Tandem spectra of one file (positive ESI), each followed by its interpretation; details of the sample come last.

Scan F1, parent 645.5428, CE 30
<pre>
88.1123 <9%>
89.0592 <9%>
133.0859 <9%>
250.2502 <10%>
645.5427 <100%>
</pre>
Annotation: Tentative composition C39H74NaO5+. This ion alone may not settle the call. RT 18.2 min.

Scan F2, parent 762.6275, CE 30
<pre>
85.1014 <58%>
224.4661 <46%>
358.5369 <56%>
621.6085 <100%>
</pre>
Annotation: Tentative composition C43H87NO7P+. The selected precursor is its M+2 isotope peak. (p = 0.81). RT 17.9 min.

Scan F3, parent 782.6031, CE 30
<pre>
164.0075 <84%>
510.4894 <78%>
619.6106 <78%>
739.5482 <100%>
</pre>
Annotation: Likely formula C43H86NO7P ([M+Na]+, ion C43H86NNaO7P+). Class: Glycerophospholipids. This scan alone may not settle the call. (p = 0.87). RT 18.1 min.
Peak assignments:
- m/z 164.0075 C2H8NNaO4P+

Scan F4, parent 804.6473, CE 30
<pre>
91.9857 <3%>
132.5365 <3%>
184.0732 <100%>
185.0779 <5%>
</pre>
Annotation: The ion is C45H91NO8P+. Class: Glycerophospholipids. (p = 0.97). RT 17.3 min.
Peak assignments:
- m/z 184.0732 C5H15NO4P+

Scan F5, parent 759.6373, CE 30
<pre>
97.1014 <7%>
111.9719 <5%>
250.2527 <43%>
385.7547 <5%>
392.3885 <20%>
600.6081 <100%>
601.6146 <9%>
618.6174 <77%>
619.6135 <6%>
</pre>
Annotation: Probably PE-Cer 41:1;O2, C43H87N2O6P, as [M+H]+. (p = 0.76). RT 17.5 min.
Peak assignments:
- m/z 97.1014 C7H13+
- m/z 250.2527 C17H32N+
- m/z 392.3885 C26H50NO+
- m/z 600.6081 C41H78NO+ (loss of C2H10NO5P)
- m/z 618.6174 C41H80NO2+ (loss of C2H8NO4P)
- m/z 619.6135 C40H79N2O2+ (loss of C3H9O4P)

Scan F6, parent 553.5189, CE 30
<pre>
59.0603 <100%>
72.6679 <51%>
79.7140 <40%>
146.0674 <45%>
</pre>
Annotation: Tentative composition C35H69O4+. This scan alone may not settle the call. Some main peaks are unassigned, so the spectrum may be mixed. RT 18.0 min.

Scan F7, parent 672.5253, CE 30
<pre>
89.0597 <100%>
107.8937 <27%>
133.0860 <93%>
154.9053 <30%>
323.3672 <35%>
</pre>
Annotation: Likely formula C34H70O11 ([M+NH4]+, ion C34H74NO11+). (p = 0.72). RT 18.1 min.
Peak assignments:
- m/z 89.0597 C4H9O2+
- m/z 133.0860 C6H13O3+
- m/z 323.3672 C23H47+
Candidates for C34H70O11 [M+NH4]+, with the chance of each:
- CCCCCCCCCCCCCCOCCOCCOCCOCCOCCOCCOCCOCCOCCOCCO: 0.18
- not listed: 0.82

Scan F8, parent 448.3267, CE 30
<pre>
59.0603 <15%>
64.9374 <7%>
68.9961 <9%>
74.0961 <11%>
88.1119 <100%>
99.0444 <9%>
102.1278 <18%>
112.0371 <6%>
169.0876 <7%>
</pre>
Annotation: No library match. No confident formula. Low-mass fragments fit 102.1278 C6H16N+, 88.1119 C5H14N+, 74.0961 C4H12N+, 59.0603 C2H7N2+. The spectrum may be mixed. RT 18.3 min.

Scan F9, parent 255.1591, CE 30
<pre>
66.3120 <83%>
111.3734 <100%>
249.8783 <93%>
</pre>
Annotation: Tentative composition C14H23O4+. This scan alone may not settle the call. Some main peaks are unassigned, so the spectrum may be mixed. The spectrum may be mixed. RT 17.8 min.

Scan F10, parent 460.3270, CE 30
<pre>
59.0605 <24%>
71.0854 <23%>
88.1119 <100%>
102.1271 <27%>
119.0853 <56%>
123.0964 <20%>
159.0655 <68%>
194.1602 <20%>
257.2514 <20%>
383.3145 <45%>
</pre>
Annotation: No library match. No confident formula. Low-mass fragments fit 119.0853 C9H11+, 102.1271 C6H16N+, 88.1119 C5H14N+, 71.0854 C5H11+, 59.0605 C2H7N2+. The spectrum may be mixed. RT 17.8 min.

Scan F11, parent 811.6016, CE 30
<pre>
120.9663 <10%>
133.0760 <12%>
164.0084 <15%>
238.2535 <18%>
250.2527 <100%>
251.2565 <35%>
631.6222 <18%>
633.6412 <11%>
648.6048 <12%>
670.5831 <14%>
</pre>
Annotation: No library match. No confident formula. Neutral losses: C2H8NO4P to 670.5831. Low-mass fragments fit 133.0760 C8H9N2+. RT 17.9 min.

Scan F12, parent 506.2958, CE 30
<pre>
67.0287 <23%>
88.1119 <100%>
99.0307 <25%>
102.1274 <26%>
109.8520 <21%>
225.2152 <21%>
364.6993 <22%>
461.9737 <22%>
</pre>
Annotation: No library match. No confident formula. Low-mass fragments fit 102.1274 C6H16N+, 88.1119 C5H14N+, 67.0287 C3H3N2+. The spectrum may be mixed. RT 18.0 min.

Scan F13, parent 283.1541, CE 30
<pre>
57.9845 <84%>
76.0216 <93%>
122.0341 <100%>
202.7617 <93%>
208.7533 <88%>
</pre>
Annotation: Tentative composition C15H23O5+. This ion alone may not settle the call. Some main peaks are unassigned, so the spectrum may be mixed. The spectrum may be mixed. RT 17.6 min.

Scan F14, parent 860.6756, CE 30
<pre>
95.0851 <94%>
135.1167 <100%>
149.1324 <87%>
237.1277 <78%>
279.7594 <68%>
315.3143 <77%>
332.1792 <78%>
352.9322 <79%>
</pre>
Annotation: Tentative composition C55H90NO6+. This scan alone may not settle the call. (p = 0.71). RT 17.9 min.
Peak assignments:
- m/z 95.0851 C7H11+
- m/z 135.1167 C10H15+
- m/z 149.1324 C11H17+
- m/z 237.1277 C17H17O+

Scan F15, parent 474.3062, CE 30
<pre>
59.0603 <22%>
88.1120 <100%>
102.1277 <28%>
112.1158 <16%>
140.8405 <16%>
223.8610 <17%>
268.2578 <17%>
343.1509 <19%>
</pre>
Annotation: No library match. No confident formula. Low-mass fragments fit 102.1277 C6H16N+, 88.1120 C5H14N+, 59.0603 C2H7N2+. The spectrum may be mixed. RT 17.7 min.

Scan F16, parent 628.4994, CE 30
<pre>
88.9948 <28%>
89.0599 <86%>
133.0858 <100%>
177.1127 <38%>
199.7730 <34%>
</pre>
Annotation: Likely formula C32H66O10 ([M+NH4]+, ion C32H70NO10+). (p = 0.72). RT 18.0 min.
Peak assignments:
- m/z 89.0599 C4H9O2+
- m/z 133.0858 C6H13O3+
- m/z 177.1127 C8H17O4+
Candidates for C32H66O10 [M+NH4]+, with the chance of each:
- CCCCCCCCCCCCCCOCCOCCOCCOCCOCCOCCOCCOCCOCCO: 0.30
- CCCCCCCCOCCOCCOCCOCCOCCOCCOCCOCCOCCOCCCCCC: 0.05
- CCCCCCCOCCOCCOCCOCCOCCOCCOCCOCCOCCOCCCCCCC: 0.05
- not listed: 0.60

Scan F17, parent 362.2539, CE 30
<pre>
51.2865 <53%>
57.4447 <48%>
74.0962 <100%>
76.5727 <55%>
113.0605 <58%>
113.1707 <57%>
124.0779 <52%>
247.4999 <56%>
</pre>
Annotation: Tentative composition C18H36NO6+. This scan alone may not settle the call. Some main peaks are unassigned, so the spectrum may be mixed. The spectrum may be mixed. RT 17.7 min.

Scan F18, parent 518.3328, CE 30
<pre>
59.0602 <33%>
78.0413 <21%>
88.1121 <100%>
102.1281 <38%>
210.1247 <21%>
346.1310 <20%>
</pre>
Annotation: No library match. No confident formula. Low-mass fragments fit 102.1281 C6H16N+, 88.1121 C5H14N+, 59.0602 C2H7N2+. The spectrum may be mixed. RT 18.3 min.

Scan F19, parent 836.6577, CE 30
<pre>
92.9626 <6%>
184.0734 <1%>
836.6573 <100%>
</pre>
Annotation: The ion is C47H91NNaO9+. This ion alone may not settle the call. RT 17.4 min.

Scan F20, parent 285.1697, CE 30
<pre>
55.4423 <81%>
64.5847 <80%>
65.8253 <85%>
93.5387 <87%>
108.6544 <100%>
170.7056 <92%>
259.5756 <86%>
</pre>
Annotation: Tentative composition C15H25O5+. This ion alone may not settle the call. Some main peaks are unassigned, so the spectrum may be mixed. RT 18.0 min.

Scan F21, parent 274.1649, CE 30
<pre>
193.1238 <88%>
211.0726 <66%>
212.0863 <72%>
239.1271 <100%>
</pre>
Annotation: Tentative composition C13H24NO5+. The spectrum may be mixed. RT 17.4 min.

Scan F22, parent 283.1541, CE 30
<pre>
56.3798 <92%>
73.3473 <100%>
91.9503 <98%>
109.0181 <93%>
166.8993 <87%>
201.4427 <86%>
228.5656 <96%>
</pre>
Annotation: Tentative composition C15H23O5+. This ion alone may not settle the call. Some main peaks are unassigned, so the spectrum may be mixed. The spectrum may be mixed. RT 18.1 min.

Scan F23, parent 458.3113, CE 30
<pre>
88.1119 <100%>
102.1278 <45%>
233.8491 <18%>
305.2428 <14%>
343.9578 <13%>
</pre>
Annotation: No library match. Tentative formulas, best first: C24H44NO7+ (59% of fragment height). Low-mass fragments fit 102.1278 C6H16N+, 88.1119 C5H14N+. The spectrum may be mixed. RT 18.2 min.

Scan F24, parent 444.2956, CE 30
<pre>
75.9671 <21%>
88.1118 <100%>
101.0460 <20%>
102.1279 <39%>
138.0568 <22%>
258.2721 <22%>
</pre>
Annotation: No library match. No confident formula. Low-mass fragments fit 102.1279 C6H16N+, 88.1118 C5H14N+. The spectrum may be mixed. RT 17.8 min.

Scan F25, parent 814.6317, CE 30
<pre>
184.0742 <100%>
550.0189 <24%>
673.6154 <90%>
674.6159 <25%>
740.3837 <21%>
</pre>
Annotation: Tentative composition C46H89NO8P+. RT 18.0 min.

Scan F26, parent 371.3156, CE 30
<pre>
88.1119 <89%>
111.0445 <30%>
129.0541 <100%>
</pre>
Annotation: Tentative composition C22H43O4+. (p = 0.54) The spectrum may be mixed. RT 17.8 min.
Peak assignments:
- m/z 111.0445 C6H7O2+
- m/z 129.0541 C6H9O3+

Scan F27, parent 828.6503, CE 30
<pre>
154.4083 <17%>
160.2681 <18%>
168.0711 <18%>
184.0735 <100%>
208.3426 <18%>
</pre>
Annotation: Tentative composition C47H91NO8P+. RT 18.2 min.
Peak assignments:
- m/z 184.0735 C5H15NO4P+

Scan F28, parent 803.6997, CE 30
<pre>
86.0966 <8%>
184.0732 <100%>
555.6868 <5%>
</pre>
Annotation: Likely formula C46H95N2O6P ([M+H]+, ion C46H96N2O6P+). (p = 0.87). RT 17.9 min.
Peak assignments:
- m/z 86.0966 C5H12N+
- m/z 184.0732 C5H15NO4P+

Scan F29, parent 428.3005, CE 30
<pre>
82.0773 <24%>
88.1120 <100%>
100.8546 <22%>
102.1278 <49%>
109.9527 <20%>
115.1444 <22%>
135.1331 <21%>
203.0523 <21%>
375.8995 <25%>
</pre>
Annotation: Tentative composition C23H42NO6+. (p = 0.66). RT 18.3 min.
Peak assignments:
- m/z 88.1120 C5H14N+
- m/z 102.1278 C6H16N+
Candidates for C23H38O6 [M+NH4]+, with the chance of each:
- ornoprostil, CCCCC(C)CC(O)C=CC1C(O)CC(=O)C1CC(=O)CCCCC(=O)OC: 0.27
- not listed: 0.73

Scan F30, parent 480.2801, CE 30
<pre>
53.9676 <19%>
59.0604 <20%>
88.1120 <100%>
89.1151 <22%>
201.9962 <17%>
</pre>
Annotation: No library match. No confident formula. Low-mass fragments fit 88.1120 C5H14N+, 59.0604 C2H7N2+. The spectrum may be mixed. RT 18.1 min.

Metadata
Organism or sample type: Caenorhabditis elegans
Acquired on: Thermo Orbitrap ID-X Tribrid
Study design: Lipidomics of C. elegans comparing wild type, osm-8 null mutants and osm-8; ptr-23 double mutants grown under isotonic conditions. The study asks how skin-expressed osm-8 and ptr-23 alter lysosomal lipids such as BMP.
Time: day 1 adult
Medium: NGM plates with OP50, 51 mM NaCl
Genotype: osm-8(dr170) mutant
Method: positive mode lipidomics, C18
Material: whole worms (day 1 adults)
Project: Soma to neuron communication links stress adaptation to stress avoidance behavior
